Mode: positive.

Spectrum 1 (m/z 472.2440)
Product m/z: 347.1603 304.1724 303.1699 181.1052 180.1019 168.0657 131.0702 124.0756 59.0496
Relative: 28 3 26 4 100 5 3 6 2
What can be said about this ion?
Tentative composition C25H34N3O6+. This ion alone may not settle the call. Estimated probability 0.78. It comes off at 3.8 min.
Peaks: 347.1603 = C18H23N2O5+ loss of C7H11NO; 303.1699 = C17H23N2O3+ loss of C8H11NO3; 180.1019 = C10H14NO2+; 168.0657 = C8H10NO3+; 124.0756 = C7H10NO+

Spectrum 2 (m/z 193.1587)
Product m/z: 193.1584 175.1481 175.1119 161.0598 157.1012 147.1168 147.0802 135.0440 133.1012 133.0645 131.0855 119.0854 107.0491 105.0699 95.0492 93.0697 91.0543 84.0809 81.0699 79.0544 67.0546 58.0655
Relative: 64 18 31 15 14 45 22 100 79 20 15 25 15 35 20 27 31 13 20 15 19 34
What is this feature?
Precursor loses H2O to 175.1481, C2H6O to 147.1168. By mass alone: 147.1168 C11H15+, 133.1012 C10H13+, 119.0854 C9H11+, 107.0491 C7H7O+, 105.0699 C8H9+, 95.0492 C6H7O+, 93.0697 C7H9+, 91.0543 C7H7+, 81.0699 C6H9+, 79.0544 C6H7+, 67.0546 C5H7+. Possible markers: 91.0543 (benzyl or tropylium). Formula: undetermined. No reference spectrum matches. It comes off at 3.8 min.

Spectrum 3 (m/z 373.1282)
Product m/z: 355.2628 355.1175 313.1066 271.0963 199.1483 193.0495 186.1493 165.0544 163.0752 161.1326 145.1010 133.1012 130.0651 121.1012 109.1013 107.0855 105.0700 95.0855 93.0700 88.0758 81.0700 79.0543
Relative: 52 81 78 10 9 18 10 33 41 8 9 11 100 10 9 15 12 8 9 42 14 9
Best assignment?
Tentative composition C20H21O7+. A better scan would help confirm this. Estimated probability 0.80. It comes off at 3.8 min.
Peaks: 355.1175 = C20H19O6+ loss of H2O; 313.1066 = C18H17O5+ loss of C2H4O2; 271.0963 = C16H15O4+ loss of C4H6O3; 193.0495 = C10H9O4+ loss of C10H12O3; 165.0544 = C9H9O3+; 163.0752 = C10H11O2+; 161.1326 = C12H17+; 145.1010 = C11H13+; 133.1012 = C10H13+; 121.1012 = C9H13+; 109.1013 = C8H13+; 107.0855 = C8H11+; 105.0700 = C8H9+; 95.0855 = C7H11+; 93.0700 = C7H9+; 81.0700 = C6H9+; 79.0543 = C6H7+

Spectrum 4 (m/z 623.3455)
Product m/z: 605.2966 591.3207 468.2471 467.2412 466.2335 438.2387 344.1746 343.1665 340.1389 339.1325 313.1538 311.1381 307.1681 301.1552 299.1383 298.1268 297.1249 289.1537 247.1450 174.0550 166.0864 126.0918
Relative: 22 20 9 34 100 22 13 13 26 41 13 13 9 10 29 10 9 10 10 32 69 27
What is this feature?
Precursor loses CH4O to 591.3207. By mass alone: 166.0864 C9H12NO2+, 126.0918 C7H12NO+. Formula: undetermined. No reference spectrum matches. It comes off at 3.8 min.

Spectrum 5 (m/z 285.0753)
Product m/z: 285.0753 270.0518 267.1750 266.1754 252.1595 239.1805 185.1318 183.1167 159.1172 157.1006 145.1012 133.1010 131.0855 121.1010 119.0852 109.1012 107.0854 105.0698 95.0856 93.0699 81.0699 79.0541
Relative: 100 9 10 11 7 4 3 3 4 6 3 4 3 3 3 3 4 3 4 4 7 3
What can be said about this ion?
By mass alone: 145.1012 C11H13+, 131.0855 C10H11+, 105.0698 C8H9+, 95.0856 C7H11+, 93.0699 C7H9+, 81.0699 C6H9+, 79.0541 C6H7+. Formula: undetermined. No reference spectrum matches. It comes off at 3.8 min.

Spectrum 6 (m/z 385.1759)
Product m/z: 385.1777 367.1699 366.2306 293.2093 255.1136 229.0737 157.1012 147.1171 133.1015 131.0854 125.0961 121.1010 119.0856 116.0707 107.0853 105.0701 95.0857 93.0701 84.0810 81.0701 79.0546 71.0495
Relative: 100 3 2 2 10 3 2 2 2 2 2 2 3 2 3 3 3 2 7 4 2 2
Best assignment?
Tentative composition C21H25N2O5+. A better scan would help confirm this. Estimated probability 0.90. It comes off at 3.8 min.
Peaks: 385.1777 = C21H25N2O5+ (precursor); 255.1136 = C15H15N2O2+ loss of C6H10O3; 229.0737 = C13H11NO3+•; 157.1012 = C12H13+; 147.1171 = C11H15+; 133.1015 = C10H13+; 131.0854 = C10H11+; 125.0961 = C8H13O+; 121.1010 = C9H13+; 119.0856 = C9H11+; 116.0707 = C5H10NO2+; 107.0853 = C8H11+; 105.0701 = C8H9+; 95.0857 = C7H11+; 93.0701 = C7H9+; 84.0810 = C5H10N+; 81.0701 = C6H9+; 79.0546 = C6H7+; 71.0495 = C4H7O+

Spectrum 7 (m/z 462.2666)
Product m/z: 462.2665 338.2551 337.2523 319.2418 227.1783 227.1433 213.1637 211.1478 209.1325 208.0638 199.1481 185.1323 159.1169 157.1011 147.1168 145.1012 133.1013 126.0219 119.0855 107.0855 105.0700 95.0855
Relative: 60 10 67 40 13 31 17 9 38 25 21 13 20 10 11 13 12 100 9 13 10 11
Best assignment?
Tentative composition C26H40NO4S+. Estimated probability 0.64. It comes off at 3.8 min.
Peaks: 462.2665 = C26H40NO4S+ (precursor); 337.2523 = C24H33O+ loss of C2H7NO3S; 319.2418 = C24H31+ loss of C2H9NO4S; 227.1433 = C16H19O+; 213.1637 = C16H21+; 211.1478 = C16H19+; 209.1325 = C16H17+; 208.0638 = C7H14NO4S+; 199.1481 = C15H19+; 185.1323 = C14H17+; 159.1169 = C12H15+; 157.1011 = C12H13+; 147.1168 = C11H15+; 145.1012 = C11H13+; 133.1013 = C10H13+; 126.0219 = C2H8NO3S+; 119.0855 = C9H11+; 107.0855 = C8H11+; 105.0700 = C8H9+; 95.0855 = C7H11+

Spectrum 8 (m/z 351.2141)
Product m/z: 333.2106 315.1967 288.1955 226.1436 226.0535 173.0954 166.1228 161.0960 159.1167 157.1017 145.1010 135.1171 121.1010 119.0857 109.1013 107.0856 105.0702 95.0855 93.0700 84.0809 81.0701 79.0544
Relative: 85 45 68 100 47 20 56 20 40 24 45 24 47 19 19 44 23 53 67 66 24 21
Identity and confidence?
By mass alone: 166.1228 C10H16NO+, 159.1167 C12H15+, 157.1017 C12H13+, 145.1010 C11H13+, 135.1171 C10H15+, 121.1010 C9H13+, 119.0857 C9H11+, 109.1013 C8H13+, 107.0856 C8H11+, 105.0702 C8H9+, 95.0855 C7H11+, 93.0700 C7H9+, 84.0809 C5H10N+, 81.0701 C6H9+, 79.0544 C6H7+. Possible markers: 84.0809 (lysine or pipecolate immonium). Formula: undetermined. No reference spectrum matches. It comes off at 3.8 min.

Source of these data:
Sample origin: Mus musculus
MS platform: Q Exactive
Material: stool
Sleep: sleep deprivation
Latitude and longitude as deposited: 42.06 N, 87.67 W
Strain: C57BL/6N
Treatment: MV
Extract: methanol-water (1:1)
Time: pre sleep deprivation
Method: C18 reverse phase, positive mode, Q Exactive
Study: ONR Primary - Stool
Keywords: sleep, GNPS, ONR, Stool, Metabolomics
Accession: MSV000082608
